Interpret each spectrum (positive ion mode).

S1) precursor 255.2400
{"ions": [[81.0697,5,"C6H9+ (C9H22N2O lost)"],[84.0810,64,"C5H10N+ (C10H21NO lost)"],[86.0600,5,"C4H8NO+ (C11H23N lost)"],[95.0859,10,"C7H11+ (C8H20N2O lost)"],[101.1073,38,"C5H13N2+ (C10H18O lost)"],[109.1004,8,"C8H13+ (C7H18N2O lost)"],[172.1690,6,"C10H22NO+ (C5H9N lost)"],[195.1850,7,"C12H23N2+ (C3H8O lost)"],[197.1885,6,"C13H25O+ (C2H6N2 lost)"],[237.2324,8,"C15H29N2+ (H2O lost)"],[238.2170,10,"C15H28NO+ (NH3 lost)"],[241.2277,7,"C14H29N2O+ (CH2 lost)"],[255.2425,100,"precursor"]]}
Call: Ion C15H31N2O+, likely [M+H]+ of C15H30N2O; structure open. Estimated probability 0.73. It comes off at 11.6 min.

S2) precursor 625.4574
{"ions": [[95.0342,17],[108.0420,7,"C4H7NNaO+"],[110.0573,4],[122.0579,6,"C5H9NNaO+"],[150.0882,3],[164.1038,3],[178.1200,5],[207.1589,27],[208.1627,4],[222.1458,4],[239.1494,20],[240.1524,2],[251.1726,47],[252.1759,5],[262.2144,2],[266.2842,3],[284.2452,2],[294.2274,9],[312.2903,3],[322.2346,3],[324.2251,100],[325.2282,18]]}
Call: Best ion formula, uncertain: C30H62N6NaO6+. Estimated probability 0.80. It comes off at 11.6 min.

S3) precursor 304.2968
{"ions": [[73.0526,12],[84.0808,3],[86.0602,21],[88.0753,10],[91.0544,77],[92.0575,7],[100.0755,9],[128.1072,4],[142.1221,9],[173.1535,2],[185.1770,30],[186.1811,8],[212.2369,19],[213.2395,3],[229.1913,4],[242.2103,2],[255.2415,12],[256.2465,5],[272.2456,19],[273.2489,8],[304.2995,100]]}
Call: Likely Benzododecinium, CCCCCCCCCCCC[N+](C)(C)Cc1ccccc1 or a close isomer (C21H38N, [M]+). It comes off at 11.7 min.

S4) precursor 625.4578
{"ions": [[84.0448,6,"C4H6NO+"],[95.0343,13],[95.0854,4],[108.0421,6,"C4H7NNaO+"],[122.0573,5],[164.1044,4,"C8H15NNaO+"],[178.1202,5,"C9H17NNaO+"],[197.1770,7,"C10H21N4+"],[207.1591,23],[239.1500,14],[251.1728,37],[252.1770,5],[266.2838,67,"C18H36N+"],[267.2430,8,"C16H31N2O+"],[267.2873,14],[284.2456,40],[285.2482,6],[294.2278,8],[312.2895,76,"C19H38NO2+"],[313.2935,15],[324.2256,100],[325.2281,18]]}
Call: Best ion formula, uncertain: C30H62N6NaO6+. This scan alone may not settle the call. Estimated probability 0.73. It comes off at 11.7 min.

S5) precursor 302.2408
{"ions": [[73.0523,28],[84.0808,15,"C5H10N+"],[86.0602,57,"C4H8NO+"],[87.0662,10],[88.0757,25,"C4H10NO+"],[91.0543,62,"C7H7+"],[100.0756,26,"C5H10NO+"],[101.1079,7,"C5H13N2+"],[128.1068,10,"C7H14NO+ (C8H18N2O2 lost)"],[142.1224,30,"C8H16NO+ (C7H16N2O2 lost)"],[155.1420,6,"C10H19O+ (C5H13N3O2 lost)"],[185.1771,100],[186.1801,10],[212.2370,16,"C14H30N+ (CH2N2O3 lost)"],[217.1664,6],[229.1906,9,"C12H25N2O2+ (C3H7NO lost)"],[240.2318,11],[242.2105,8,"C14H28NO2+ (CH4N2O lost)"],[255.2429,37],[256.2458,7],[272.2454,75],[273.2493,11]]}
Call: Ion C15H32N3O3+, likely [M+H]+ of C15H31N3O3; structure open. Estimated probability 0.87. It comes off at 11.7 min.
Candidates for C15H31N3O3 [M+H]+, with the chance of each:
CCCCCCCCCC(=O)NCC(C(C)C)[N+]([O-])=NO (in silico): 0.18
not listed: 0.82

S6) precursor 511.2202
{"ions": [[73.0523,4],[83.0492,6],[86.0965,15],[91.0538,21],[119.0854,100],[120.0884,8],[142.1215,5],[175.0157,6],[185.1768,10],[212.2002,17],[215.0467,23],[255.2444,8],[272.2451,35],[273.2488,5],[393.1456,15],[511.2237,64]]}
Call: Fragments with one fitting formula: 119.0854 C9H11+, 86.0965 C5H12N+. No confident formula. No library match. It comes off at 11.6 min.

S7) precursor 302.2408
{"ions": [[73.0522,25],[84.0811,14,"C5H10N+"],[86.0601,62,"C4H8NO+"],[86.0978,7,"C5H12N+"],[87.0676,5],[88.0762,25,"C4H10NO+"],[91.0542,11,"C7H7+"],[100.0755,25,"C5H10NO+"],[128.1062,11,"C7H14NO+ (C8H18N2O2 lost)"],[142.1217,31,"C8H16NO+ (C7H16N2O2 lost)"],[155.1425,6,"C10H19O+ (C5H13N3O2 lost)"],[156.1382,8,"C9H18NO+ (C6H14N2O2 lost)"],[184.1688,6,"C11H22NO+ (C4H10N2O2 lost)"],[185.1769,100],[186.1807,12],[217.1657,7],[229.1906,7,"C12H25N2O2+ (C3H7NO lost)"],[242.2115,11,"C14H28NO2+ (CH4N2O lost)"],[255.2431,39],[256.2453,7],[272.2457,77],[273.2488,12]]}
Call: Ion C15H32N3O3+, likely [M+H]+ of C15H31N3O3; structure open. Estimated probability 0.88. It comes off at 11.8 min.
Candidates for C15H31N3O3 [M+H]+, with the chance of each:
CCCCCCCCCC(=O)NCC(C(C)C)[N+]([O-])=NO (in silico): 0.18
not listed: 0.82

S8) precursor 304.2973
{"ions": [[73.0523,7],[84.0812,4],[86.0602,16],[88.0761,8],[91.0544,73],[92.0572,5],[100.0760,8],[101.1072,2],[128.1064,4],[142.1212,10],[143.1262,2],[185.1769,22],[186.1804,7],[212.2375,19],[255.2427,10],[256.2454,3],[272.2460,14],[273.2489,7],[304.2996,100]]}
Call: Likely Benzododecinium, CCCCCCCCCCCC[N+](C)(C)Cc1ccccc1 or a close isomer (C21H38N, [M]+). It comes off at 11.7 min.

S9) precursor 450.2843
{"ions": [[83.0859,2],[85.1012,4,"C6H13+"],[88.0396,31,"C3H6NO2+"],[95.0855,7,"C7H11+"],[107.0156,3],[109.1013,4],[123.1172,2],[166.0533,4,"C5H12NO3S+"],[194.0477,4,"C6H12NO4S+"],[212.0587,18,"C6H14NO5S+"],[239.2367,31,"C16H31O+"],[240.2399,4],[252.2683,6,"C17H34N+ (C5H10O6S lost)"],[280.2631,17,"C18H34NO+ (C4H10O5S lost)"],[308.2596,4,"C19H34NO2+ (C3H10O4S lost)"],[326.2686,100,"C19H36NO3+ (C3H8O3S lost)"],[327.2716,22],[450.2901,6,"precursor"]]}
Call: Best ion formula, uncertain: C22H44NO6S+. Estimated probability 0.72. It comes off at 11.7 min.

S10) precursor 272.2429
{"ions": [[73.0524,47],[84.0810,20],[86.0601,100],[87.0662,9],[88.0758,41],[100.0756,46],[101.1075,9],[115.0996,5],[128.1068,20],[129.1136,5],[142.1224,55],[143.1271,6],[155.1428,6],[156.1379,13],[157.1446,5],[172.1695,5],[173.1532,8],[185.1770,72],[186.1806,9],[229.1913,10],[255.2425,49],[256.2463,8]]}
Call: Fragments with one fitting formula: 101.1075 C5H13N2+, 84.0810 C5H10N+. Possible markers: 84.0810 (lysine or pipecolate immonium). No confident formula. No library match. It comes off at 11.8 min.

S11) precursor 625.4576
{"ions": [[84.0443,4],[95.0341,13],[108.0419,6,"C4H7NNaO+"],[110.0578,4],[122.0571,5],[164.1039,3],[197.1771,9],[207.1590,22],[208.1623,3],[239.1482,14],[251.1723,34],[252.1750,4],[266.2835,76,"C18H36N+"],[267.2421,6],[267.2866,15],[284.2452,42,"C14H30N5O+"],[285.2482,6],[294.2273,9],[312.2890,90,"C19H38NO2+"],[313.2922,17],[324.2252,100],[325.2278,16]]}
Call: Best ion formula, uncertain: C30H62N6NaO6+. This scan alone may not settle the call. Estimated probability 0.73. It comes off at 11.7 min.

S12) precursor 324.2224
{"ions": [[72.0809,4],[95.0345,25],[108.0422,24,"C4H7NNaO+"],[110.0566,8],[122.0576,19,"C5H9NNaO+"],[136.0733,4,"C6H11NNaO+ (C9H20N2O2 lost)"],[150.0891,7,"C7H13NNaO+ (C8H18N2O2 lost)"],[164.1037,5],[178.1192,10],[207.1588,83],[208.1622,14],[222.1470,9],[239.1484,76],[240.1535,10],[251.1723,100,"C12H24N2NaO2+ (C3H7NO lost)"],[252.1756,10],[262.2127,8],[294.2275,39],[295.2302,8],[322.2362,4],[324.2253,58,"precursor"]]}
Call: Ion C15H31N3NaO3+, likely [M+Na]+ of C15H31N3O3; structure open. Another ion of the same compound would help confirm this. Estimated probability 0.75. It comes off at 11.7 min.

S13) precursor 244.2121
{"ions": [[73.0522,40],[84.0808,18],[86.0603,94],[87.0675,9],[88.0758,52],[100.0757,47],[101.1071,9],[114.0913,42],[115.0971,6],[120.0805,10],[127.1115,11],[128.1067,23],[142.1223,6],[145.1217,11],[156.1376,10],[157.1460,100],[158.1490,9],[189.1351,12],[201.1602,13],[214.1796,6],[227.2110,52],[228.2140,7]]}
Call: Fragments with one fitting formula: 101.1071 C5H13N2+. No confident formula. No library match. It comes off at 11.8 min.

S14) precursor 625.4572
{"ions": [[84.0450,5,"C4H6NO+"],[95.0341,12],[108.0419,6,"C4H7NNaO+"],[110.0581,3],[122.0572,3],[150.0882,4],[178.1200,4],[197.1782,6],[207.1596,21],[239.1493,17],[251.1728,37],[252.1762,5],[266.2846,62,"C18H36N+"],[267.2432,5,"C16H31N2O+"],[267.2873,13],[284.2457,27],[285.2489,5],[294.2269,9],[312.2896,83,"C19H38NO2+"],[313.2928,15],[324.2255,100],[325.2288,16]]}
Call: Best ion formula, uncertain: C30H62N6NaO6+. This scan alone may not settle the call. Estimated probability 0.73. It comes off at 11.7 min.

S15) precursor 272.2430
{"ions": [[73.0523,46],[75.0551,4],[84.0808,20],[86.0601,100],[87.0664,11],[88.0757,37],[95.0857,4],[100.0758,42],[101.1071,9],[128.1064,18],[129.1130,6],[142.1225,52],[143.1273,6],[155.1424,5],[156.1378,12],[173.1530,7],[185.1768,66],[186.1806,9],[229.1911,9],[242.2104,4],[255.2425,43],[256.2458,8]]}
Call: Fragments with one fitting formula: 101.1071 C5H13N2+, 84.0808 C5H10N+. Possible markers: 84.0808 (lysine or pipecolate immonium). No confident formula. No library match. It comes off at 11.8 min.

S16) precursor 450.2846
{"ions": [[71.0859,5,"C5H11+"],[81.0700,5,"C6H9+"],[83.0863,3],[85.1013,5,"C6H13+"],[88.0395,33,"C3H6NO2+"],[95.0850,9,"C7H11+"],[97.1013,3],[109.1013,6,"C8H13+"],[166.0532,3],[194.0473,11,"C6H12NO4S+"],[212.0592,14,"C6H14NO5S+"],[239.2368,34,"C16H31O+"],[240.2401,7],[252.2691,6,"C17H34N+ (C5H10O6S lost)"],[280.2632,13,"C18H34NO+ (C4H10O5S lost)"],[313.2723,4],[326.2686,100,"C19H36NO3+ (C3H8O3S lost)"],[327.2726,24],[450.2873,8,"precursor"]]}
Call: Best ion formula, uncertain: C22H44NO6S+. Likely class: Carboxylic acids and derivatives. Estimated probability 0.62. It comes off at 11.6 min.

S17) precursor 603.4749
{"ions": [[73.0525,7],[86.0605,7,"C4H8NO+"],[86.0965,2],[100.0757,5,"C5H10NO+"],[128.1074,2],[142.1228,10,"C8H16NO+"],[156.1389,3],[185.1772,25],[186.1807,4],[229.1907,3],[242.2121,3],[255.2437,14,"C15H31N2O+"],[256.2466,3],[266.2829,8,"C18H36N+"],[267.2883,2],[272.2455,100,"C13H30N5O+"],[273.2489,16],[302.2433,5,"C15H32N3O3+"],[312.2895,10,"C19H38NO2+"],[313.2909,2],[324.2243,5,"C12H30N5O5+"],[325.2293,3]]}
Call: Best ion formula, uncertain: C30H63N6O6+. Estimated probability 0.82. It comes off at 11.8 min.
Candidates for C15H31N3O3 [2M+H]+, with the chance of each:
CCCCCCCCCC(=O)NCC(C(C)C)[N+]([O-])=NO (in silico): 0.21
not listed: 0.79

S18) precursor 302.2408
{"ions": [[73.0525,27],[84.0810,15,"C5H10N+"],[86.0603,57,"C4H8NO+"],[86.0966,8,"C5H12N+"],[88.0760,26,"C4H10NO+"],[91.0544,26,"C7H7+"],[100.0759,30,"C5H10NO+"],[128.1066,9,"C7H14NO+ (C8H18N2O2 lost)"],[142.1223,29,"C8H16NO+ (C7H16N2O2 lost)"],[155.1429,9,"C10H19O+ (C5H13N3O2 lost)"],[156.1384,9,"C9H18NO+ (C6H14N2O2 lost)"],[185.1771,100],[186.1811,11],[212.2367,7,"C14H30N+ (CH2N2O3 lost)"],[217.1684,8,"C14H21N2+ (CH11NO3 lost)"],[229.1920,7,"C12H25N2O2+ (C3H7NO lost)"],[240.2314,20],[242.2109,8,"C14H28NO2+ (CH4N2O lost)"],[255.2436,38],[256.2475,8],[272.2457,76],[273.2494,13]]}
Call: Ion C15H32N3O3+, likely [M+H]+ of C15H31N3O3; structure open. Estimated probability 0.88. It comes off at 11.6 min.
Candidates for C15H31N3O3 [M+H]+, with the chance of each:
CCCCCCCCCC(=O)NCC(C(C)C)[N+]([O-])=NO (in silico): 0.18
not listed: 0.82

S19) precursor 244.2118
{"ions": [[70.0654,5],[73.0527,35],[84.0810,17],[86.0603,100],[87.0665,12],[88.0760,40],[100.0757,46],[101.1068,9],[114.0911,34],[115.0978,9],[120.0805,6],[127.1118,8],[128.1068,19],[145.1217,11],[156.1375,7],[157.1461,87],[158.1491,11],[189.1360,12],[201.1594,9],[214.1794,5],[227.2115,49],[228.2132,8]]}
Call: Fragments with one fitting formula: 101.1068 C5H13N2+. No confident formula. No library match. It comes off at 11.8 min.

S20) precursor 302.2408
{"ions": [[73.0524,28],[84.0812,17,"C5H10N+"],[86.0603,59,"C4H8NO+"],[87.0667,7],[88.0759,22,"C4H10NO+"],[91.0543,29,"C7H7+"],[100.0757,21,"C5H10NO+"],[101.1079,7,"C5H13N2+"],[128.1068,15,"C7H14NO+ (C8H18N2O2 lost)"],[142.1228,29,"C8H16NO+ (C7H16N2O2 lost)"],[156.1390,10,"C9H18NO+ (C6H14N2O2 lost)"],[185.1768,100],[186.1814,12],[212.2376,8,"C14H30N+ (CH2N2O3 lost)"],[217.1669,7],[229.1917,7,"C12H25N2O2+ (C3H7NO lost)"],[242.2117,10,"C14H28NO2+ (CH4N2O lost)"],[255.2429,44],[256.2443,7],[272.2451,81],[273.2496,15],[300.1650,6]]}
Call: Ion C15H32N3O3+, likely [M+H]+ of C15H31N3O3; structure open. Estimated probability 0.88. It comes off at 11.8 min.
Candidates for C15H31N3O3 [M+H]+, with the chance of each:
CCCCCCCCCC(=O)NCC(C(C)C)[N+]([O-])=NO (in silico): 0.18
not listed: 0.82

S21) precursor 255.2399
{"ions": [[81.0707,11,"C6H9+ (C9H22N2O lost)"],[83.0853,8,"C6H11+ (C9H20N2O lost)"],[84.0811,63,"C5H10N+ (C10H21NO lost)"],[86.0605,7,"C4H8NO+ (C11H23N lost)"],[88.0754,4,"C4H10NO+ (C11H21N lost)"],[95.0853,16,"C7H11+ (C8H20N2O lost)"],[97.1010,7,"C7H13+ (C8H18N2O lost)"],[101.1072,34,"C5H13N2+ (C10H18O lost)"],[109.1011,14,"C8H13+ (C7H18N2O lost)"],[172.1676,9],[179.1790,15,"C13H23+ (C2H8N2O lost)"],[195.1845,9,"C12H23N2+ (C3H8O lost)"],[197.1896,12,"C13H25O+ (C2H6N2 lost)"],[237.2309,11,"C15H29N2+ (H2O lost)"],[238.2153,12,"C15H28NO+ (NH3 lost)"],[255.2429,100,"precursor"]]}
Call: Ion C15H31N2O+, likely [M+H]+ of C15H30N2O; structure open. Estimated probability 0.73. It comes off at 11.6 min.

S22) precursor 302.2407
{"ions": [[73.0526,27],[84.0807,14,"C5H10N+"],[86.0602,51,"C4H8NO+"],[87.0675,5],[88.0759,24,"C4H10NO+"],[91.0541,33,"C7H7+"],[100.0755,26,"C5H10NO+"],[101.1076,7,"C5H13N2+"],[128.1072,10,"C7H14NO+ (C8H18N2O2 lost)"],[142.1226,24,"C8H16NO+ (C7H16N2O2 lost)"],[155.1420,5,"C10H19O+ (C5H13N3O2 lost)"],[185.1769,100],[186.1811,11],[212.2380,9,"C14H30N+ (CH2N2O3 lost)"],[217.1677,6],[229.1924,7,"C12H25N2O2+ (C3H7NO lost)"],[242.2120,8,"C14H28NO2+ (CH4N2O lost)"],[255.2422,41],[256.2462,7],[272.2458,84],[273.2479,13],[300.1652,5]]}
Call: Ion C15H32N3O3+, likely [M+H]+ of C15H31N3O3; structure open. Estimated probability 0.88. It comes off at 11.8 min.
Candidates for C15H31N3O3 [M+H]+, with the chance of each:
CCCCCCCCCC(=O)NCC(C(C)C)[N+]([O-])=NO (in silico): 0.18
not listed: 0.82

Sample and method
Species: Burkholderia
Mass spectrometer: impact
Extract: ethyl acetate
Medium: LB
Time: 48 h
Strain: Burkholderia cenocepacia K56-2
Study: Burkholderia trimethoprim LB
